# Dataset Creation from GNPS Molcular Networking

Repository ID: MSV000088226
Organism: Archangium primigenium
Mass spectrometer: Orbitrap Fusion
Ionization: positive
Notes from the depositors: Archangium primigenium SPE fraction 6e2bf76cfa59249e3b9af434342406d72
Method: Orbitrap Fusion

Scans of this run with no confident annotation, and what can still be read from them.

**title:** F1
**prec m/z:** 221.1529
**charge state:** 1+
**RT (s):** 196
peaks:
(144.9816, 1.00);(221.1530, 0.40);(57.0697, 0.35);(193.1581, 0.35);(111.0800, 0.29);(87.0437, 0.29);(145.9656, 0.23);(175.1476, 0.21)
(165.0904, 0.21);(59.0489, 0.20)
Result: Fragment formulas: 193.1581 C13H21O+, 175.1476 C13H19+, 165.0904 C10H13O2+, 111.0800 C7H11O+, 87.0437 C4H7O2+, 57.0697 C4H9+. C14H21O2+; most likely C14H20O2 as [M+H]+. No structure assigned. Confidence 0.90.

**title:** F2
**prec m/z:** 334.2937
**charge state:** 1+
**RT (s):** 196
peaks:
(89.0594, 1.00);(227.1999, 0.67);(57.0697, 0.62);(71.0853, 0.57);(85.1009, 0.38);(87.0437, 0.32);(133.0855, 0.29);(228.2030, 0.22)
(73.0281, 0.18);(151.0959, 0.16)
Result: Fragments: 85.1009 C6H13+, 71.0853 C5H11+, 57.0697 C4H9+. Ion formula probably C18H40NO4+. Confidence 0.59.
Chance of each structure for C18H36O4 [M+NH4]+: 0.25 2-[2-(2-dodec-1-enoxyethoxy)ethoxy]ethanol, CCCCCCCCCCC=COCCOCCOCCO; 0.75 not listed

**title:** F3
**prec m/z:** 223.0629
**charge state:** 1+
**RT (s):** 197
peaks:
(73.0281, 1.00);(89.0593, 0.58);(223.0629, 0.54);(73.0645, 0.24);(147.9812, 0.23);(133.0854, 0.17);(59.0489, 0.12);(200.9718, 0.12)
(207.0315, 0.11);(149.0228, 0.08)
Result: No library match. No confident formula. Fragments with one fitting formula: 89.0593 C4H9O2+, 73.0645 C4H9O+, 73.0281 C3H5O2+.

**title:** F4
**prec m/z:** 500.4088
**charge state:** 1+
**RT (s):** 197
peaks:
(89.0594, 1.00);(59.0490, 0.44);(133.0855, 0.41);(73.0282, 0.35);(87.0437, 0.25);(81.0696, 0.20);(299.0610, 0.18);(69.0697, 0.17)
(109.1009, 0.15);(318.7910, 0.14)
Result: Fragments: 73.0282 C3H5O2+, 59.0490 C3H7O+. C32H54NO3+; most likely C32H50O3 as [M+NH4]+. No structure assigned. Confidence 0.85.

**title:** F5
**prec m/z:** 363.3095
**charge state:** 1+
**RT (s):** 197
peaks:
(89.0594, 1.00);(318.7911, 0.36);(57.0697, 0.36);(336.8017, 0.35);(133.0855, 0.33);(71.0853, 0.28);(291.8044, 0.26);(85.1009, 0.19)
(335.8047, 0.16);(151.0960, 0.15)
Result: Peaks explained: 85.1009 C6H13+, 71.0853 C5H11+, 57.0697 C4H9+. [M+H]+ of C20H42O5; a weak lead is 2-[2-[2-[2-(5-methylundecoxy)ethoxy]ethoxy]ethoxy]ethanol, CCCCCCC(C)CCCCOCCOCCOCCOCCO or something close to it. Likely class: Organooxygen compounds. Confidence 0.51.
Chance of each structure for C20H42O5 [M+H]+: 0.30 3,6,9,12-Tetraoxatetracosan-1-ol, CCCCCCCCCCCCOCCOCCOCCOCCO; 0.07 2-[2-[2-[2-(3-methylundecoxy)ethoxy]ethoxy]ethoxy]ethanol, CCCCCCCCC(C)CCOCCOCCOCCOCCO; 0.06 2-[2-[2-[2-(5-methylundecoxy)ethoxy]ethoxy]ethoxy]ethanol, CCCCCCC(C)CCCCOCCOCCOCCOCCO; 0.03 2-[2-[2-[2-(4-methylundecoxy)ethoxy]ethoxy]ethoxy]ethanol, CCCCCCCC(C)CCCOCCOCCOCCOCCO; 0.54 not listed

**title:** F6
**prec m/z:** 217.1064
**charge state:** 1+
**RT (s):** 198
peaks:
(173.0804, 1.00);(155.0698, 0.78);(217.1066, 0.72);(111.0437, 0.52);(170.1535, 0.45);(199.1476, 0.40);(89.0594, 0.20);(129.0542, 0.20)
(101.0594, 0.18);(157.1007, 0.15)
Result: Fragments: 173.0804 C8H13O4+, 155.0698 C8H11O3+, 129.0542 C6H9O3+, 111.0437 C6H7O2+, 101.0594 C5H9O2+, 89.0594 C4H9O2+. Ion formula probably C10H17O5+. Confidence 0.57.
Chance of each structure for C10H16O5 [M+H]+: 0.31 Lactone G (AA-DEG), O=C1CCCCC(=O)OCCOCCO1; 0.69 not listed

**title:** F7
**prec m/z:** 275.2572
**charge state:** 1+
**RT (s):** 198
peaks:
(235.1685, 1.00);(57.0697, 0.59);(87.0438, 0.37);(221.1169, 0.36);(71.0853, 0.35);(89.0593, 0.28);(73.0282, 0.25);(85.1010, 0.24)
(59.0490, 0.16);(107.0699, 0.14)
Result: Peaks explained: 87.0438 C4H7O2+, 57.0697 C4H9+. C16H35O3+; most likely C16H34O3 as [M+H]+. No structure assigned. Confidence 0.73.
Chance of each structure for C16H34O3 [M+H]+: 0.30 2-(2-dodecoxyethoxy)ethanol, CCCCCCCCCCCCOCCOCCO; 0.05 6-(6-hydroxy-5,5-dimethylhexoxy)-2,2-dimethylhexan-1-ol, CC(C)(CO)CCCCOCCCCC(C)(C)CO; 0.65 not listed

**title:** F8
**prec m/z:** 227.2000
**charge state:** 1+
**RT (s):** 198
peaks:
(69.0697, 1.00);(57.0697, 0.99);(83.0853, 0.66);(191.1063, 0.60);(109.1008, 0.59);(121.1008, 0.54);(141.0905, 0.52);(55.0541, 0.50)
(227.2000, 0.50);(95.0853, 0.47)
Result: Main product ions: 83.0853 C6H11+, 69.0697 C5H9+, 57.0697 C4H9+. Tentatively the lipid FA 14:1 (C14H26O2, [M+H]+). Confidence 0.55.

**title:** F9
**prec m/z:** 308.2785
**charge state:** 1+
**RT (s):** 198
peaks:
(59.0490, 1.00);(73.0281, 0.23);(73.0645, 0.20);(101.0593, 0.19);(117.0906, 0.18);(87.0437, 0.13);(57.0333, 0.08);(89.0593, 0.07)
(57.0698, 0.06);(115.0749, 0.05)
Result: Main product ions: 117.0906 C6H13O2+, 101.0593 C5H9O2+, 87.0437 C4H7O2+, 73.0645 C4H9O+, 73.0281 C3H5O2+, 59.0490 C3H7O+. Ion formula probably C16H38NO4+. Confidence 0.55.

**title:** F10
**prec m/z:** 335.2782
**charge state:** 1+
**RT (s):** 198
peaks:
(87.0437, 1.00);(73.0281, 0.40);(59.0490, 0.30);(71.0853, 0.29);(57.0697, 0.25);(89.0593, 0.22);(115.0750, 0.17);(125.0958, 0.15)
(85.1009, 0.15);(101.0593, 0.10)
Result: [M+H]+ of C18H38O5; a weak lead is 2-[2-[2-(2-decoxyethoxy)ethoxy]ethoxy]ethanol, CCCCCCCCCCOCCOCCOCCOCCO or something close to it. Likely class: Organooxygen compounds. A better scan would help confirm this. Confidence 0.62.
Chance of each structure for C18H38O5 [M+H]+: 0.62 2-[2-[2-(2-decoxyethoxy)ethoxy]ethoxy]ethanol, CCCCCCCCCCOCCOCCOCCOCCO; 0.38 not listed

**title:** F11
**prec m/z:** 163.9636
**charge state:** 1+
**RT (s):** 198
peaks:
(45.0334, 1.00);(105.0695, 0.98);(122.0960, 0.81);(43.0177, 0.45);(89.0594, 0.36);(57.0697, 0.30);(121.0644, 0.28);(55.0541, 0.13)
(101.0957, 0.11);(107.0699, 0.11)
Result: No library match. No confident formula.

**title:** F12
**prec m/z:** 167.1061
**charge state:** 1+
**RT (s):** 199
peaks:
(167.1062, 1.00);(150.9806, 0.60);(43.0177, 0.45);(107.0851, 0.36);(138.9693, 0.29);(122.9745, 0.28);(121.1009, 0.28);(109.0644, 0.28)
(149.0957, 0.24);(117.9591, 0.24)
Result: Fragment formulas: 121.1009 C9H13+, 107.0851 C8H11+, 43.0177 C2H3O+. C10H15O2+; most likely C10H14O2 as [M+H]+. No structure assigned.

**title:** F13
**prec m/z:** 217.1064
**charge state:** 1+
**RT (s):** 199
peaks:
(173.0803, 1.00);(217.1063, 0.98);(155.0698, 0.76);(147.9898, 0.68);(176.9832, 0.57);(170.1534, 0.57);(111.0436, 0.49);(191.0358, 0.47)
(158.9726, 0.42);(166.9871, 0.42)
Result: Ion formula probably C10H17O5+. A better scan would help confirm this. Much of the strong signal is not assigned to this ion.

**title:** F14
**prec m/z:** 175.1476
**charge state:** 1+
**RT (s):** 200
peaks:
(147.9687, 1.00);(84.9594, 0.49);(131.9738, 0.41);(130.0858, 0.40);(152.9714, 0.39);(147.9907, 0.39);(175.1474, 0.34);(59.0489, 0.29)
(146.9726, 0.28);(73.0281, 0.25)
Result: Ion formula probably C13H19+. This spectrum alone may not be enough to confirm it. Much of the strong signal is not assigned to this ion.

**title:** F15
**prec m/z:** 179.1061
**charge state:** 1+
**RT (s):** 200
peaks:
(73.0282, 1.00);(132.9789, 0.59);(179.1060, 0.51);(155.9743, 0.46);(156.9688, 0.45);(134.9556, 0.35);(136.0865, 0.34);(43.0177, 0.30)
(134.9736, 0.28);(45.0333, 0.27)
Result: Fragments: 73.0282 C3H5O2+, 43.0177 C2H3O+. C11H15O2+; most likely C11H14O2 as [M+H]+. No structure assigned.

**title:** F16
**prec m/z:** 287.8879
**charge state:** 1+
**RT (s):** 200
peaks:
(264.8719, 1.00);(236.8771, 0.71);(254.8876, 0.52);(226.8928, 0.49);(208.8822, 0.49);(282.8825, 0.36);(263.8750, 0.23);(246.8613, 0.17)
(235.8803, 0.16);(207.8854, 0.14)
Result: Likely inorganic or metal-containing ion. Confidence 0.80.

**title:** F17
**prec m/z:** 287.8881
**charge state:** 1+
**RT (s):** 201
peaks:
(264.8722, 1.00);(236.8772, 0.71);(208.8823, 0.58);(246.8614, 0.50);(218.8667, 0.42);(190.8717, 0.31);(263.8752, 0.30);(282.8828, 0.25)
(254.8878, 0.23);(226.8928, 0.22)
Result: Likely inorganic or metal-containing ion. Confidence 0.80.

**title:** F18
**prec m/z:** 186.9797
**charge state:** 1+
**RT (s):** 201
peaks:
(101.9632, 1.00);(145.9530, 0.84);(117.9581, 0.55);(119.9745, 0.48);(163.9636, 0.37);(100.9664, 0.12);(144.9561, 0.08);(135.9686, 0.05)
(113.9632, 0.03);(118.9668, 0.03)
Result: Likely inorganic or metal-containing ion. Confidence 0.80.

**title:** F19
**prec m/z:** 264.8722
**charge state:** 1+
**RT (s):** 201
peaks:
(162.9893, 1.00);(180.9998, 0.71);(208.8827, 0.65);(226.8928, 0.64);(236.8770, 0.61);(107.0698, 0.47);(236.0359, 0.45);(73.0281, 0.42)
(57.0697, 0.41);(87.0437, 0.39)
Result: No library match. No confident formula. Precursor loses CO to 236.8770. Fragments with one fitting formula: 57.0697 C4H9+.

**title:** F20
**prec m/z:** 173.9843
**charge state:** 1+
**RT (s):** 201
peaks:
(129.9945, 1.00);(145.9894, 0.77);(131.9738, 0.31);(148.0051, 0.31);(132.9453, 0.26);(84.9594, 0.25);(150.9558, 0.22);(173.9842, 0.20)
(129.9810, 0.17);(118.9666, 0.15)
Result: Likely inorganic or metal-containing ion. A better scan would help confirm this. Confidence 0.78.

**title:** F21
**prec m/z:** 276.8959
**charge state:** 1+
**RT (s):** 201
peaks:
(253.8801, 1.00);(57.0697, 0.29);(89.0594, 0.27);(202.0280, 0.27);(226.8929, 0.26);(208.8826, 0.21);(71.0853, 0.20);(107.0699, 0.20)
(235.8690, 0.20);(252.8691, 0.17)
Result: Likely inorganic or metal-containing ion. A better scan would help confirm this. Confidence 0.78.

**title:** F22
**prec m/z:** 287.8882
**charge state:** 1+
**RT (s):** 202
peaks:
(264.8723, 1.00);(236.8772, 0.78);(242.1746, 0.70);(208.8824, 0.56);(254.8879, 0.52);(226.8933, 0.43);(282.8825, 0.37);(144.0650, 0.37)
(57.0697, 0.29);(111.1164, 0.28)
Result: Likely inorganic or metal-containing ion. A better scan would help confirm this. Confidence 0.78.

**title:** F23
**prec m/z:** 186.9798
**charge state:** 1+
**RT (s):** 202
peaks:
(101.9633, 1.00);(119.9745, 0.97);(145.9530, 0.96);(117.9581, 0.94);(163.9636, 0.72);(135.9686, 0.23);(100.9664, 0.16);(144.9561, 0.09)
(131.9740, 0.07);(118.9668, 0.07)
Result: Likely inorganic or metal-containing ion. Confidence 0.80.

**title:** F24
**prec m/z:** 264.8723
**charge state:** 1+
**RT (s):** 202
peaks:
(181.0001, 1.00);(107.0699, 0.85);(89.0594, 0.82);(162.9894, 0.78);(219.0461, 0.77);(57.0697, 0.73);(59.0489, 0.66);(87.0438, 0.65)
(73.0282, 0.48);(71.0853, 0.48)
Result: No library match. No confident formula. Fragments with one fitting formula: 59.0489 C3H7O+, 57.0697 C4H9+.

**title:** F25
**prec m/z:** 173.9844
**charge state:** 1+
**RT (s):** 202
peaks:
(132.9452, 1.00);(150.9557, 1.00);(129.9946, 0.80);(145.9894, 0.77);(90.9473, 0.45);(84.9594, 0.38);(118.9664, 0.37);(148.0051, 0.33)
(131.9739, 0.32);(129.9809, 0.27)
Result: Likely inorganic or metal-containing ion. Confidence 0.80.

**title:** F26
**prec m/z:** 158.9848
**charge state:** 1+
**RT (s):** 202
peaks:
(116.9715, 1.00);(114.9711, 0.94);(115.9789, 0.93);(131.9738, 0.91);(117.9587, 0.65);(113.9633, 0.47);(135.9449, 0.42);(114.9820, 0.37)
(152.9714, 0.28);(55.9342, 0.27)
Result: Likely inorganic or metal-containing ion. Confidence 0.80.

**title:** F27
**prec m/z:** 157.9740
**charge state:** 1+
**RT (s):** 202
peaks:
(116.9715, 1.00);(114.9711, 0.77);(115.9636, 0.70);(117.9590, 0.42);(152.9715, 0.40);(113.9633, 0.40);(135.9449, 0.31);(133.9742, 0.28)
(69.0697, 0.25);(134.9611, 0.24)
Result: Likely inorganic or metal-containing ion. Confidence 0.80.

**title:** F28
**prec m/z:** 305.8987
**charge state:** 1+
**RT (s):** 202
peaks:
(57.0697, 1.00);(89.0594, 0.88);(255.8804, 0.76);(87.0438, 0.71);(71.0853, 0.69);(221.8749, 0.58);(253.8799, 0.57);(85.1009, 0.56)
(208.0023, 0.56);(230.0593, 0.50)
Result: Likely inorganic or metal-containing ion. A better scan would help confirm this. Confidence 0.78.

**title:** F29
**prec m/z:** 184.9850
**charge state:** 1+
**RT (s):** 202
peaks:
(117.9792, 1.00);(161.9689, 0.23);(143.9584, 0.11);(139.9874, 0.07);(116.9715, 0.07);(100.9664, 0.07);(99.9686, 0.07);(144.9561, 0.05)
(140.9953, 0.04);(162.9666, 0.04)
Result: Likely inorganic or metal-containing ion. Confidence 0.80.

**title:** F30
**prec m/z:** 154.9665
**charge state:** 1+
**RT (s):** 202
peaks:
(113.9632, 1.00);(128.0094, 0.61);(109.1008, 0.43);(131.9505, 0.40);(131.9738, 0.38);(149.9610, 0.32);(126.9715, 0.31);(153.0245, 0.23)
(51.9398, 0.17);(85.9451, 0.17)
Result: Reads as chromium adduct ion (CrC3H5NO3+). Confidence 0.62.
